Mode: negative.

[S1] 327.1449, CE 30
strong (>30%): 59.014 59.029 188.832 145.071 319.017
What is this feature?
Tentative composition C16H23O7-. A better scan would help confirm this. The spectrum may be mixed. It comes off at 8.6 min.

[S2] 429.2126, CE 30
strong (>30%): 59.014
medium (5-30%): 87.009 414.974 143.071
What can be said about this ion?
Tentative composition C21H33O9-. Confidence 0.72. The spectrum may be mixed. It comes off at 8.6 min.
Peak assignments: 59.014 C2H3O2-; 87.009 C3H3O3-; 143.071 C7H11O3-

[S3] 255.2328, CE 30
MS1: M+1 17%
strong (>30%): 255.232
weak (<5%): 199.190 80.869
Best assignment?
Tentative composition C16H31O2-. A better scan would help confirm this. It comes off at 8.6 min.

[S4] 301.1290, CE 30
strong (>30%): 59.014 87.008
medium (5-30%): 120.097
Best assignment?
Tentative composition C14H21O7-. Confidence 0.75. The spectrum may be mixed. It comes off at 8.6 min.
Peak assignments: 59.014 C2H3O2-; 87.008 C3H3O3-

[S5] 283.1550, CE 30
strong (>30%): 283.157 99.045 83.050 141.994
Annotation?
Tentative composition C15H23O5-. Confidence 0.88. The spectrum may be mixed. It comes off at 8.6 min.
Peak assignments: 83.050 C5H7O-; 99.045 C5H7O2-; 283.157 precursor

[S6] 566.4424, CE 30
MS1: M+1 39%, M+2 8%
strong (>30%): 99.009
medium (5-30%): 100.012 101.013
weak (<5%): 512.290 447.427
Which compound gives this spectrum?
Tentative composition C33H60NO6-. A better scan would help confirm this. Confidence 0.71. It comes off at 8.6 min.
Peak assignments: 99.009 C4H3O3-

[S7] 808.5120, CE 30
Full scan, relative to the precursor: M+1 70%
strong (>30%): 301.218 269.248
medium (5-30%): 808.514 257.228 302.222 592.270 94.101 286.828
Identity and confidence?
Probably PE 38:6, C43H74NO8P, as [M+HCOO]-. Confidence 0.72. It comes off at 8.6 min.
Peak assignments: 257.228 C19H29-; 269.248 C17H33O2-; 301.218 C20H29O2-; 808.514 precursor

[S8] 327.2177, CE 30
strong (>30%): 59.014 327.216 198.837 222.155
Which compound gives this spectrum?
Tentative composition C18H31O5-. A better scan would help confirm this. Confidence 0.77. The spectrum may be mixed. It comes off at 8.6 min.
Peak assignments: 59.014 C2H3O2-; 327.216 precursor

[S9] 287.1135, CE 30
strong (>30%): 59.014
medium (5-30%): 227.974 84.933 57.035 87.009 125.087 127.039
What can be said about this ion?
Tentative composition C13H19O7-. Confidence 0.56. The spectrum may be mixed. It comes off at 8.6 min.
Peak assignments: 57.035 C3H5O-; 59.014 C2H3O2-; 87.009 C3H3O3-

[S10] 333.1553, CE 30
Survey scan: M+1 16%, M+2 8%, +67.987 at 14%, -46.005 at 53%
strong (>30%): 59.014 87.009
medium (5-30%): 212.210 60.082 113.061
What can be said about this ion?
Tentative composition C15H25O8-. Confidence 0.89. It comes off at 8.6 min.
Peak assignments: 59.014 C2H3O2-; 87.009 C3H3O3-; 113.061 C6H9O2-

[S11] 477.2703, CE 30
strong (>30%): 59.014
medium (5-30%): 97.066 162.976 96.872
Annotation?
Tentative composition C23H41O10-. A better scan would help confirm this. Confidence 0.71. The spectrum may be mixed. It comes off at 8.6 min.
Peak assignments: 59.014 C2H3O2-; 97.066 C6H9O-

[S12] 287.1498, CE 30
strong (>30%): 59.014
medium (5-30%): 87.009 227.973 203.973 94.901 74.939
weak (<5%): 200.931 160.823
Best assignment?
Tentative composition C14H23O6-. Confidence 0.57. The spectrum may be mixed. It comes off at 8.6 min.
Peak assignments: 59.014 C2H3O2-; 87.009 C3H3O3-

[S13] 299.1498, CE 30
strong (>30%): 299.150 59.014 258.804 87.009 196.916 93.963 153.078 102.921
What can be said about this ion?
Tentative composition C15H23O6-. A better scan would help confirm this. The spectrum may be mixed. It comes off at 8.6 min.

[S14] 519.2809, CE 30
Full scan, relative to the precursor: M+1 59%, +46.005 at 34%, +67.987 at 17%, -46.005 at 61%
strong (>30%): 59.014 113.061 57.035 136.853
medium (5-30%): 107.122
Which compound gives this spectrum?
Tentative composition C25H43O11-. A better scan would help confirm this. Confidence 0.71. It comes off at 8.6 min.
Peak assignments: 57.035 C3H5O-; 59.014 C2H3O2-; 113.061 C6H9O2-

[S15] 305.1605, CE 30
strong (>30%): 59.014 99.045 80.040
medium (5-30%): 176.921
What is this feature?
Tentative composition C14H25O7-. Confidence 0.77. The spectrum may be mixed. It comes off at 8.6 min.
Peak assignments: 59.014 C2H3O2-; 99.045 C5H7O2-

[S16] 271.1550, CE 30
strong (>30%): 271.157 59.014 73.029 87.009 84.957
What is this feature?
Tentative composition C14H23O5-. Confidence 0.85. The spectrum may be mixed. It comes off at 8.6 min.
Peak assignments: 59.014 C2H3O2-; 73.029 C3H5O2-; 87.009 C3H3O3-; 271.157 precursor

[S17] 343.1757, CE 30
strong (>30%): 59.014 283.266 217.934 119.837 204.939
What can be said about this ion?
Tentative composition C17H27O7-. The spectrum may be mixed. It comes off at 8.6 min.

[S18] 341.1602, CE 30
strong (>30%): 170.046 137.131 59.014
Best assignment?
Ion formula C17H25O7-; adduct and structure open. A better scan would help confirm this. The spectrum may be mixed. It comes off at 8.6 min.

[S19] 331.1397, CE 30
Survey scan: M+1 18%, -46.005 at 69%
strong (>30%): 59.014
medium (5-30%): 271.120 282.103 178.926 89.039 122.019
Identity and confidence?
Tentative composition C15H23O8-. Confidence 0.74. It comes off at 8.6 min.
Peak assignments: 59.014 C2H3O2-; 89.039 C7H5-

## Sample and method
Source: Caenorhabditis elegans
Acquired on: Thermo Orbitrap ID-X Tribrid
Study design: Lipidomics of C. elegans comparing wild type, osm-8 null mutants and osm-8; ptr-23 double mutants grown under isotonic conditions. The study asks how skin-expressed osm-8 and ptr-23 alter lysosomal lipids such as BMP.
Run details: material: whole worms (day 1 adults); method: negative mode lipidomics, C18; time: day 1 adult; medium: NGM plates with OP50, 51 mM NaCl; genotype: wild type
Dataset: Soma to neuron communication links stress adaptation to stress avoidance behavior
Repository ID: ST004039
